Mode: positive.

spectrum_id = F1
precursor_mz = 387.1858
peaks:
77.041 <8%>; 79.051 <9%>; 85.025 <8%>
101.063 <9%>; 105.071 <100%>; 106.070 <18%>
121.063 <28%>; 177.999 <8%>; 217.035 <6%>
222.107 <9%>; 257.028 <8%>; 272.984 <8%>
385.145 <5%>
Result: Best ion formula, uncertain: C22H27O6+. This scan alone may not settle the call. Retention 4.1 min.
Candidates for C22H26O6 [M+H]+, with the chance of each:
- 0.34 Cc1ccc(C2OC3COC(c4ccc(C)cc4)OC3C(C(O)CO)O2)cc1
- 0.66 none of these

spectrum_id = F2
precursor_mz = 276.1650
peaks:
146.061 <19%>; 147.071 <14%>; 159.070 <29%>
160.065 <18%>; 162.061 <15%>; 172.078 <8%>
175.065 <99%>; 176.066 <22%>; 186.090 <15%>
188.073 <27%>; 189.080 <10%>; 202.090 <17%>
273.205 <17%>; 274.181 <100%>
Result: Likely calcium adduct ion: CaC15H26NO+. This scan alone may not settle the call. Retention 4.1 min.

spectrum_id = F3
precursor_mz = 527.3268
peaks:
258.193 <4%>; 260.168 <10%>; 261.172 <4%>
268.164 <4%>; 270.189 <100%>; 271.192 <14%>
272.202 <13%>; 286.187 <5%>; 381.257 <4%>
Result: Best ion formula, uncertain: C26H48NaO9+. Some main peaks are unassigned, so the spectrum may be mixed. Retention 4.2 min.

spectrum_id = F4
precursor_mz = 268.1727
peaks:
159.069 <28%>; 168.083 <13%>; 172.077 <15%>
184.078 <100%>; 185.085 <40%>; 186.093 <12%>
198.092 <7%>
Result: Peaks explained: 198.092 C13H12NO+, 186.093 C12H12NO+, 172.077 C11H10NO+, 168.083 C12H10N+. C18H22NO+; most likely C18H21NO as [M+H]+. No structure assigned. Retention 4.3 min.
Candidates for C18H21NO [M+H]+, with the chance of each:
- 0.12 2-nona-3,6-dienyl-1H-quinolin-4-one, CCC=CCC=CCCc1cc(=O)c2ccccc2[nH]1
- 0.08 CCCC(C)=C1CC1c1[nH]c2ccccc2c(=O)c1C
- 0.06 CCCCC=C1CC1c1[nH]c2ccccc2c(=O)c1C
- 0.74 none of these

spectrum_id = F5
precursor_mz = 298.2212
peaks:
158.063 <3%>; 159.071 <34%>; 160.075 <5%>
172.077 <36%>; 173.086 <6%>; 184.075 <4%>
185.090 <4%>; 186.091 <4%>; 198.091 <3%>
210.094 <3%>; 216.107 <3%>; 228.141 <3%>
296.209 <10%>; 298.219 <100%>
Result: [M+H]+ of C20H27NO; a weak lead is CCCCCCCCC=CCc1cc(=O)c2ccccc2[nH]1 or something close to it. Retention 4.4 min.

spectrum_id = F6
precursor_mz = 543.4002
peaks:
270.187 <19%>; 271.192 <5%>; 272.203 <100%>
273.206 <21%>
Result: Peaks explained: 272.203 C18H26NO+, 270.187 C18H24NO+. Best ion formula, uncertain: C36H51N2O2+. Retention 4.5 min.

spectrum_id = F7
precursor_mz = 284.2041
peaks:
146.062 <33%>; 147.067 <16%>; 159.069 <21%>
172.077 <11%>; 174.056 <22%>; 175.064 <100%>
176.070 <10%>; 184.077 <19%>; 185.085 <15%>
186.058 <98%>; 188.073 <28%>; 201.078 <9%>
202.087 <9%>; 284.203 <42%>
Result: Best ion formula, uncertain: C19H26NO+. This scan alone may not settle the call. Some main peaks are unassigned, so the spectrum may be mixed. Retention 4.6 min.

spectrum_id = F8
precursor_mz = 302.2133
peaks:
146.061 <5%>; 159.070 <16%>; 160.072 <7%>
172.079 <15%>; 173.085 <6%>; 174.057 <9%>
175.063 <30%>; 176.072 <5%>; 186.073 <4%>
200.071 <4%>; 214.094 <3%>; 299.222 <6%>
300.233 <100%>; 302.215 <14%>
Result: Best ion formula, uncertain: C19H28NO2+. This scan alone may not settle the call. Some main peaks are unassigned, so the spectrum may be mixed. Retention 4.8 min.

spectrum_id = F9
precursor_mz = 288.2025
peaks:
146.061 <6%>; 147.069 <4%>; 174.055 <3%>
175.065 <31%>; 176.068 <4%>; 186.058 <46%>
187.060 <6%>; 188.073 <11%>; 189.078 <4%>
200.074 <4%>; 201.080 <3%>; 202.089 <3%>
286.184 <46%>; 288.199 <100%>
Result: Likely calcium adduct ion: CaC17H30N+. Retention 4.8 min.

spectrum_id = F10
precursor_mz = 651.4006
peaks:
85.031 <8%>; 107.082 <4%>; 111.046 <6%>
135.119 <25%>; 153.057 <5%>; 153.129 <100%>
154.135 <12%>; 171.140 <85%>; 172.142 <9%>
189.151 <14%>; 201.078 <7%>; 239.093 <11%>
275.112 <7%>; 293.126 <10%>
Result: Composition C32H59O13+; not identified further. Retention 4.9 min.

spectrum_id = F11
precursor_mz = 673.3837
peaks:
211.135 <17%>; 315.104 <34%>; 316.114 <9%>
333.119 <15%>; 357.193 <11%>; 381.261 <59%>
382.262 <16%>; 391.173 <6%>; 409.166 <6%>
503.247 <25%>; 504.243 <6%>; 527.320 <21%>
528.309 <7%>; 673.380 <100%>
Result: Precursor loses C6H10O4 to 527.320. [M+Na]+ of C32H58O13; a weak lead is Rha-Rha-C10-C10, CCCCCCCC(CC(=O)O)OC(=O)CC(CCCCCCC)OC1OC(C)C(O)C(O)C1OC1OC(C)C(O)C(O)C1O or something close to it. Likely class: Fatty Acyls. Retention 5.0 min.
Candidates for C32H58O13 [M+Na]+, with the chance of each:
- 0.62 Rha-Rha-C10-C10, CCCCCCCC(CC(=O)O)OC(=O)CC(CCCCCCC)OC1OC(C)C(O)C(O)C1OC1OC(C)C(O)C(O)C1O
- 0.06 CCCCCCCC(CC(=O)O)OC(=O)CC(CCCCCCC)OC1OC(C)C(O)C(OC2OC(C)C(O)C(O)C2O)C1O
- 0.05 CCCCCCCC(CC(=O)O)OC(=O)CC(CCCCCCC)OC1(OC2OC(C)C(O)C(O)C2O)COC(C)C(O)C1O
- 0.04 CCCCCC(C)C(CC(=O)O)OC(=O)CC(OC1OC(C)C(O)C(O)C1OC1OC(C)C(O)C(O)C1O)C(C)CCCCC
- 0.23 none of these

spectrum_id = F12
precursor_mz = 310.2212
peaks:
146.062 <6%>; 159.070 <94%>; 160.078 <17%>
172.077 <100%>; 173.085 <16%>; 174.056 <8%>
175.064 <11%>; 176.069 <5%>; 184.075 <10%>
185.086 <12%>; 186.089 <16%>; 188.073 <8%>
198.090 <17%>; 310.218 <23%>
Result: C21H28NO+; most likely C21H27NO as [M+H]+. No structure assigned. Likely class: Quinolines and derivatives. Retention 5.0 min.
Candidates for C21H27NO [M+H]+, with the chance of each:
- 0.12 CCCCCC=CCC=CCCc1cc(=O)c2ccccc2[nH]1 (in silico)
- 0.03 1-methyl-2-undeca-1,5-dienylquinolin-4-one, CCCCCC=CCCC=Cc1cc(=O)c2ccccc2n1C
- 0.85 none of these

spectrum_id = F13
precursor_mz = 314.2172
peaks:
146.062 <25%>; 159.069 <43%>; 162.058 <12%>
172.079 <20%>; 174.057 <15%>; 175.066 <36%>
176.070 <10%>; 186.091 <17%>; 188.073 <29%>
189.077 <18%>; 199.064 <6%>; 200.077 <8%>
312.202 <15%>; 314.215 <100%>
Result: C20H28NO2+; most likely C20H27NO2 as [M+H]+. No structure assigned. Retention 5.1 min.

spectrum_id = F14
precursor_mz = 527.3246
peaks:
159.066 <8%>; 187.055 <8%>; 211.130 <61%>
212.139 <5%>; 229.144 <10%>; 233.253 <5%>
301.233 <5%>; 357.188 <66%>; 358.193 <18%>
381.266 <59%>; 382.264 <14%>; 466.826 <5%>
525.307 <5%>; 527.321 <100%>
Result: Precursor loses C6H10O4 to 381.266. Peaks explained: 381.266 C22H37O5+, 229.144 C12H21O4+, 159.066 C7H11O4+. [M+Na]+ of C26H48O9; probably Rha-C10-C10, CCCCCCCC(CC(=O)O)OC(=O)CC(CCCCCCC)OC1OC(C)C(O)C(O)C1O or a near isomer. Likely class: Fatty Acyls. Retention 5.1 min.
Candidates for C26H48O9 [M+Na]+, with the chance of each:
- 0.77 Rha-C10-C10, CCCCCCCC(CC(=O)O)OC(=O)CC(CCCCCCC)OC1OC(C)C(O)C(O)C1O
- 0.23 none of these

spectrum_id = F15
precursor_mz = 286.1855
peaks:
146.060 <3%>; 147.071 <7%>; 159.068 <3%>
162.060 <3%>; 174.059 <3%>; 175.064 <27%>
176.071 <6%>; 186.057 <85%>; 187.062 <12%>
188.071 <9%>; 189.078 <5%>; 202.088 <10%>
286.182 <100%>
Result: Likely calcium adduct ion: CaC17H28N+. Retention 5.1 min.

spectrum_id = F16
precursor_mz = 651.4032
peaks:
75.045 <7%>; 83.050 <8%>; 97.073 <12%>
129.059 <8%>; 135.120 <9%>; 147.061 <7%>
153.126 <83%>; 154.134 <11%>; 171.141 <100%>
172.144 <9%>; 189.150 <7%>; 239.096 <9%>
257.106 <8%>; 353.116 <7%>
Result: Best ion formula, uncertain: C32H59O13+. This scan alone may not settle the call. Some main peaks are unassigned, so the spectrum may be mixed. Retention 5.3 min.

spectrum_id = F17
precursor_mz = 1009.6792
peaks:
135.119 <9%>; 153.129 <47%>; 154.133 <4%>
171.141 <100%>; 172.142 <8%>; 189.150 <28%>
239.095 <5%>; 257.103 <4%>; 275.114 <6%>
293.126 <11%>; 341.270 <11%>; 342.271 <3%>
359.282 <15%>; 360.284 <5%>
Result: Best ion formula, uncertain: C52H97O18+. This ion alone may not settle the call. Some main peaks are unassigned, so the spectrum may be mixed. Retention 5.3 min.

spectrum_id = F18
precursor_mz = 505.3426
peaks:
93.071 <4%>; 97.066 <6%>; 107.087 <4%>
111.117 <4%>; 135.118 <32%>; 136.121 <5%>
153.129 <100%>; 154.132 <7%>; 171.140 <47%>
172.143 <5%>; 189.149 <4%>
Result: Fragments: 135.118 C10H15+, 97.066 C6H9O+. [M+H]+ of C26H48O9; probably Rha-C10-C10, CCCCCCCC(CC(=O)O)OC(=O)CC(CCCCCCC)OC1OC(C)C(O)C(O)C1O or a near isomer. Some main peaks are unassigned, so the spectrum may be mixed. Retention 5.3 min.

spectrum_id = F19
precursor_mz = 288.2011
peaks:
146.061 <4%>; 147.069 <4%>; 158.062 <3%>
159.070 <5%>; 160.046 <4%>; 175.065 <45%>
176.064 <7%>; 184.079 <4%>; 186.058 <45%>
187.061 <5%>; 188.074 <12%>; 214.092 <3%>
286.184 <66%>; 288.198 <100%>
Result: Likely calcium adduct ion: CaC17H30N+. Retention 5.4 min.

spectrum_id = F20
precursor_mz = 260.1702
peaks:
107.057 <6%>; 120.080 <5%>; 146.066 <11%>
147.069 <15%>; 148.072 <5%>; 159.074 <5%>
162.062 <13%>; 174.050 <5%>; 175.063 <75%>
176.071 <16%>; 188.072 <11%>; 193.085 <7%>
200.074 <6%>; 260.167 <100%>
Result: Likely calcium adduct ion: CaC15H26N+. This scan alone may not settle the call. Retention 5.4 min.

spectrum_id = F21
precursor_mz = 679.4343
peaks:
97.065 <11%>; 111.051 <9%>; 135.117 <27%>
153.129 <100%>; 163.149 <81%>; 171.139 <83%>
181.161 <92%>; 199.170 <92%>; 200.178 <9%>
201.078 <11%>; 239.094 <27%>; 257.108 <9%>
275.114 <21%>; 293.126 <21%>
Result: Fragments: 199.170 C12H23O2+, 171.139 C10H19O2+, 153.129 C10H17O+. [M+H]+ of C34H62O13; a weak lead is CCCCCCCCCC(CC(=O)OC(CCCCCCC)CC(=O)O)OC1OC(C)C(O)C(O)C1OC1OC(C)C(O)C(O)C1O or something close to it. Likely class: Fatty Acyls. Retention 5.4 min.
Candidates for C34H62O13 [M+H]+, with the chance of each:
- 0.18 CCCCCCCCCC(CC(=O)OC(CCCCCCC)CC(=O)O)OC1OC(C)C(O)C(O)C1OC1OC(C)C(O)C(O)C1O
- 0.14 CCCCCCCCCC(CC(=O)O)OC(=O)CC(CCCCCCC)OC1OC(C)C(O)C(O)C1OC1OC(C)C(O)C(O)C1O
- 0.68 none of these

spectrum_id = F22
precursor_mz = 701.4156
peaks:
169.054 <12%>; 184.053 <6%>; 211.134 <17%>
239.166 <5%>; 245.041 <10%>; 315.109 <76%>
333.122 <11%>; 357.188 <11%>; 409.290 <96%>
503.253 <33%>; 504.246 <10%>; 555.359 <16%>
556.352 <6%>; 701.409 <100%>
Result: Precursor loses C6H10O4 to 555.359. [M+Na]+ of C34H62O13; a weak lead is CCCCCCCCCC(CC(=O)O)OC(=O)CC(CCCCCCC)OC1OC(C)C(O)C(O)C1OC1OC(C)C(O)C(O)C1O or something close to it. Likely class: Fatty Acyls. Retention 5.4 min.
Candidates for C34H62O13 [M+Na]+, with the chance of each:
- 0.38 CCCCCCCCCC(CC(=O)O)OC(=O)CC(CCCCCCC)OC1OC(C)C(O)C(O)C1OC1OC(C)C(O)C(O)C1O
- 0.62 none of these

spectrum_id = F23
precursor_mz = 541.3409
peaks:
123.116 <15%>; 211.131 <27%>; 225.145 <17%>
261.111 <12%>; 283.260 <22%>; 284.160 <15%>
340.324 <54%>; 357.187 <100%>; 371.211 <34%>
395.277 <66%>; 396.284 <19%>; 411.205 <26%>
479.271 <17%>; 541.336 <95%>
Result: Precursor loses C6H10O4 to 395.277. Best ion formula, uncertain: C27H50NaO9+. This scan alone may not settle the call. Retention 5.5 min.

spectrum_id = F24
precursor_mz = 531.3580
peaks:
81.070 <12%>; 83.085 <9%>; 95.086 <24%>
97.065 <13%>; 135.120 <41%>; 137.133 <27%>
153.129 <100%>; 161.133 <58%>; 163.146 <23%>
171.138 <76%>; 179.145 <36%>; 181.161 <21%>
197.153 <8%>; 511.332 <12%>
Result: Best ion formula, uncertain: C28H51O9+. This scan alone may not settle the call. Retention 5.6 min.
Candidates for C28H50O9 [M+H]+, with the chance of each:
- 0.22 CCCCC=CCCCC(CC(=O)OC(CCCCCCC)CC(=O)O)OC1OC(C)C(O)C(O)C1O
- 0.20 CCCCCCC=CCC(CC(=O)OC(CCCCCCC)CC(=O)O)OC1OC(C)C(O)C(O)C1O
- 0.58 none of these

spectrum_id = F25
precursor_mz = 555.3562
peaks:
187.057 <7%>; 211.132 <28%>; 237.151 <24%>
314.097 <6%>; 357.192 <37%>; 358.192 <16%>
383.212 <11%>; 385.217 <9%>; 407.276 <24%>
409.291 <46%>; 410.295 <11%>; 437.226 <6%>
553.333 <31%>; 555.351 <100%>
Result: [M+Na]+ of C28H52O9; a weak lead is CCCCCCCCCC(CC(=O)O)OC(=O)CC(CCCCCCC)OC1OC(C)C(O)C(O)C1O or something close to it. This scan alone may not settle the call. Retention 5.6 min.
Candidates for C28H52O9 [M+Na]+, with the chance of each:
- 0.34 CCCCCCCCCC(CC(=O)O)OC(=O)CC(CCCCCCC)OC1OC(C)C(O)C(O)C1O
- 0.11 CCCCCCCCCC(CC(=O)OC(CCCCCCC)CC(=O)O)OC1OC(C)C(O)C(O)C1O
- 0.55 none of these

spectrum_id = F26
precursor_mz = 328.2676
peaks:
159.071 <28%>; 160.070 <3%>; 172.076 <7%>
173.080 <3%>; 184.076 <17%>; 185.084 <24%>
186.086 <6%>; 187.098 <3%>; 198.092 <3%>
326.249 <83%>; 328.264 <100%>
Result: Composition C22H34NO+; not identified further. Retention 5.6 min.

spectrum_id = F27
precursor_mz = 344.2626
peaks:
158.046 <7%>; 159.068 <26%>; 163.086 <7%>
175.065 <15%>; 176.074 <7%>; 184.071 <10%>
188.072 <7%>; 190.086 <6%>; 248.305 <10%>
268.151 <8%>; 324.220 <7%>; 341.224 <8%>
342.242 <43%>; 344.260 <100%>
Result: Best ion formula, uncertain: C22H34NO2+. This scan alone may not settle the call. Retention 5.7 min.

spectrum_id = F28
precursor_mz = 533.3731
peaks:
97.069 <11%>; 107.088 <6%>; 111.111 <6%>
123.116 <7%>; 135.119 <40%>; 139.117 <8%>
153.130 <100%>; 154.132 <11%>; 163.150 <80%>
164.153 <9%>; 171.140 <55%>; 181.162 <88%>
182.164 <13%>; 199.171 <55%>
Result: Fragments: 171.140 C10H19O2+, 163.150 C12H19+. Composition C28H53O9+; not identified further. Some main peaks are unassigned, so the spectrum may be mixed. Retention 5.8 min.

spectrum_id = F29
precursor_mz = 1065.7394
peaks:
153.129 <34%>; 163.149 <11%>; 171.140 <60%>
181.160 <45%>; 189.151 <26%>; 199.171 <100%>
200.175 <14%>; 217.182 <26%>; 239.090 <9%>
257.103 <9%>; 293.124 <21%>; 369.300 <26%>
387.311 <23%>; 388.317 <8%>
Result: [2M+H]+ of C28H52O9; a weak lead is CCCCCCCCCCCC(CC(=O)OC(CCCCC)CC(=O)O)OC1OC(C)C(O)C(O)C1O or something close to it. Likely class: Fatty Acyls. This ion alone may not settle the call. Retention 5.8 min.

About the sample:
Species: Pseudomonas aeruginosa
MS platform: microTOF LC
Genotype: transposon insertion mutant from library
Strain: PA14
Extract: ethyl acetate/methanol
Data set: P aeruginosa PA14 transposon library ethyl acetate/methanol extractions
Tags: proteomics
